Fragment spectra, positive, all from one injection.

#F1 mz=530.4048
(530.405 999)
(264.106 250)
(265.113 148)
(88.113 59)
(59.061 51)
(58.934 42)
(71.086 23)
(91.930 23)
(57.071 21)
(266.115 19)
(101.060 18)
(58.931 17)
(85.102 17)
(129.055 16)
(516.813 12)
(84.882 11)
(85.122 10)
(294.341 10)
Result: Small ions: 88.113 C5H14N+, 85.102 C6H13+, 71.086 C5H11+, 59.061 C2H7N2+, 57.071 C4H9+. Formula: undetermined. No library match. Elutes at 465 s.

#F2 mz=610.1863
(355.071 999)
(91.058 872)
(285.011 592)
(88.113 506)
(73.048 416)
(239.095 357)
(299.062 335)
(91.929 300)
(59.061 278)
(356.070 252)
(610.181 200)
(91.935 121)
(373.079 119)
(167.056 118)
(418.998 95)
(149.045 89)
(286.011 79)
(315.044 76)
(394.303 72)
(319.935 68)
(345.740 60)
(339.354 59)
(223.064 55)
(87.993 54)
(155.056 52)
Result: Reads as siloxane background ion. Elutes at 465 s.

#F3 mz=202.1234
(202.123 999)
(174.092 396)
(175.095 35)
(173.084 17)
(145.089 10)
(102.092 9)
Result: Tentatively 6-ethoxy-2,4-dimethylquinoline, CCOc1ccc2nc(C)cc(C)c2c1 (C13H15NO, [M+H]+). Elutes at 472 s.
Chance of each structure for C13H15NO [M+H]+: 6-ethoxy-2,4-dimethylquinoline, CCOc1ccc2nc(C)cc(C)c2c1 (67%) | other (33%)
Fragment ions: 174.092 C11H12NO+ (C2H4 lost) | 202.123 C13H16NO+ precursor

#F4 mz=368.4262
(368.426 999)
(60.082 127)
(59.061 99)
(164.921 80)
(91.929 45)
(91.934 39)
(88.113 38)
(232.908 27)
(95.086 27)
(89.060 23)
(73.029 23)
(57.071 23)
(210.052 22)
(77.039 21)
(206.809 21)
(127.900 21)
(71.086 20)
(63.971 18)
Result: Tentatively docosyl(trimethyl)azanium, CCCCCCCCCCCCCCCCCCCCCC[N+](C)(C)C or a related isomer (C25H54N, [M]+). Elutes at 471 s.

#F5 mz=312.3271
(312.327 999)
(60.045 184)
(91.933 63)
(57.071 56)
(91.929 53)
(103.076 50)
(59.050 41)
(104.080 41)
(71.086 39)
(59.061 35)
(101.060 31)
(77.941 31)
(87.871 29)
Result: Composition C20H42NO+; not identified further. This scan alone may not settle the call. Elutes at 471 s.

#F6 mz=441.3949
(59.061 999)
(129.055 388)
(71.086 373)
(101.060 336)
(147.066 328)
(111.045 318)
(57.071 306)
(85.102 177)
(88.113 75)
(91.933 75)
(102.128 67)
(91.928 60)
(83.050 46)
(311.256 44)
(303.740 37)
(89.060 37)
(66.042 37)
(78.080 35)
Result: Ion C27H53O4+, likely [M+H]+ of C27H52O4; structure open. Elutes at 481 s.
Chance of each structure for C27H52O4 [M+H]+: CCCCCCCCCCCCCOC(=O)CCCCC(=O)OCCCCCCCC (in silico) (14%) | other (86%)
Fragment ions: 57.071 C4H9+ | 71.086 C5H11+ | 83.050 C5H7O+ | 85.102 C6H13+ | 101.060 C5H9O2+ | 111.045 C6H7O2+ | 129.055 C6H9O3+ | 147.066 C6H11O4+

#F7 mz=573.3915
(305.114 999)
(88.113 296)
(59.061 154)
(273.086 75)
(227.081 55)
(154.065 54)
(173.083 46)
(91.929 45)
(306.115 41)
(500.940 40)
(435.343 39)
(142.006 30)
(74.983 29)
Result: Small ions: 88.113 C5H14N+, 59.061 C2H7N2+. Formula: undetermined. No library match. Elutes at 482 s.

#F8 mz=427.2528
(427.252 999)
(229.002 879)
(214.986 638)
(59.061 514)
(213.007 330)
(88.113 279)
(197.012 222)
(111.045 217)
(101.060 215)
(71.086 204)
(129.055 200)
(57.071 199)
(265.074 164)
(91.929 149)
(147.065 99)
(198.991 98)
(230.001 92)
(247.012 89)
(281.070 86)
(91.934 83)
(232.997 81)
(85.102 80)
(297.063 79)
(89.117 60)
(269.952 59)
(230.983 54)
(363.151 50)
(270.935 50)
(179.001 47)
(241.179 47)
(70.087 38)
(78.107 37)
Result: Small ions: 88.113 C5H14N+, 85.102 C6H13+, 71.086 C5H11+, 59.061 C2H7N2+, 57.071 C4H9+. Formula: undetermined. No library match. Elutes at 470 s.

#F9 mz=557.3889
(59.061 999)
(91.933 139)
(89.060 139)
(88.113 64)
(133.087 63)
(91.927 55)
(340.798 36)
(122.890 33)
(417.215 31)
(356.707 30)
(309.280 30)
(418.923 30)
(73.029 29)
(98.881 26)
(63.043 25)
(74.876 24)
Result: Ion formula probably C27H57O11+. The call may need more than this one scan. Some main peaks are unassigned, so the spectrum may be mixed. Elutes at 470 s.

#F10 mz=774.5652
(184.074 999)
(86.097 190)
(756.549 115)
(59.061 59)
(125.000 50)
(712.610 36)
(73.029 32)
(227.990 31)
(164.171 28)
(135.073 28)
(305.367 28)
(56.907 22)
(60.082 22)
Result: Ion C42H81NO9P+, likely [M+H]+ of C42H80NO9P; structure open. Elutes at 473 s.
Fragment ions: 86.097 C5H12N+ | 125.000 C2H6O4P+ | 184.074 C5H15NO4P+

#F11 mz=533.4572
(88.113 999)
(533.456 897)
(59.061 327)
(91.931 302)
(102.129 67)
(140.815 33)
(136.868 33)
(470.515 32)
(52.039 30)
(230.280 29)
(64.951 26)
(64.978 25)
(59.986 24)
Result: Composition C32H62NaO4+; not identified further. This ion alone may not settle the call. Some main peaks are unassigned, so the spectrum may be mixed. Elutes at 481 s.

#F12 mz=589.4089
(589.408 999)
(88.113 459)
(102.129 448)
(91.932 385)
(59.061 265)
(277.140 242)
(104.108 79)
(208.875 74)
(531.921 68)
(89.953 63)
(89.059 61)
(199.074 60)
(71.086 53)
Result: Ion formula probably C33H58NaO7+. This ion alone may not settle the call. Some main peaks are unassigned, so the spectrum may be mixed. Elutes at 475 s.

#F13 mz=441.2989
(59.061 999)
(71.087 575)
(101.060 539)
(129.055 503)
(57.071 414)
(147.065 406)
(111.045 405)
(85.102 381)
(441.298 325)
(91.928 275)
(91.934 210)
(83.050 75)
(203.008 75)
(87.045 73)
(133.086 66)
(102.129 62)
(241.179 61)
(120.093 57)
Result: Composition C26H42NaO4+; not identified further. This ion alone may not settle the call. Elutes at 462 s.
Fragment ions: 57.071 C4H9+ | 71.087 C5H11+ | 83.050 C5H7O+ | 85.102 C6H13+ | 87.045 C4H7O2+ | 101.060 C5H9O2+ | 111.045 C6H7O2+ | 129.055 C6H9O3+ | 147.065 C6H11O4+ | 241.179 C12H26NaO3+ | 441.298 C26H42NaO4+ precursor

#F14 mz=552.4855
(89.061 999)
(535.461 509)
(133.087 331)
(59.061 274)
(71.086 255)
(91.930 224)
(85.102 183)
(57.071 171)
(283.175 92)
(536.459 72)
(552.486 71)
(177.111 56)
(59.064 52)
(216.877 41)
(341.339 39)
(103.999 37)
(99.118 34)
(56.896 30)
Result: Tentatively CCCCCCCCCCCCCCCCCCOCCOCCOCCOCCOCCOCCO or a related isomer (C30H62O7, [M+NH4]+). Likely class: Organooxygen compounds. Elutes at 475 s.
Chance of each structure for C30H62O7 [M+NH4]+: CCCCCCCCCCCCCCCCCCOCCOCCOCCOCCOCCOCCO (65%) | other (35%)
Fragment ions: 57.071 C4H9+ | 71.086 C5H11+ | 85.102 C6H13+ | 283.175 C12H27O7+ | 535.461 C30H63O7+ (NH3 lost) | 536.459 C29H62NO7+ (CH4 lost) | 552.486 C30H66NO7+ precursor

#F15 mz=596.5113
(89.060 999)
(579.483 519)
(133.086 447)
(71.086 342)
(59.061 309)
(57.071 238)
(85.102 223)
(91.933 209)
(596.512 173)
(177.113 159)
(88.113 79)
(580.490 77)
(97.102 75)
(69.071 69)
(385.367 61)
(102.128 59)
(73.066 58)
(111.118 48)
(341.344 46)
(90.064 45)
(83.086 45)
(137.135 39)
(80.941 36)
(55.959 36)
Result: Tentatively CCCCCCCCCCCCCCCCCCOCCOCCOCCOCCOCCOCCOCCO or a related isomer (C32H66O8, [M+NH4]+). Elutes at 463 s.
Chance of each structure for C32H66O8 [M+NH4]+: CCCCCCCCCCCCCCCCCCOCCOCCOCCOCCOCCOCCOCCO (60%) | other (40%)
Fragment ions: 57.071 C4H9+ | 69.071 C5H9+ | 71.086 C5H11+ | 73.066 C4H9O+ | 83.086 C6H11+ | 85.102 C6H13+ | 97.102 C7H13+ | 111.118 C8H15+ | 579.483 C32H67O8+ (NH3 lost) | 596.512 C32H70NO8+ precursor

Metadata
Source: Homo sapiens
Acquired on: Q-Exactive
Preparation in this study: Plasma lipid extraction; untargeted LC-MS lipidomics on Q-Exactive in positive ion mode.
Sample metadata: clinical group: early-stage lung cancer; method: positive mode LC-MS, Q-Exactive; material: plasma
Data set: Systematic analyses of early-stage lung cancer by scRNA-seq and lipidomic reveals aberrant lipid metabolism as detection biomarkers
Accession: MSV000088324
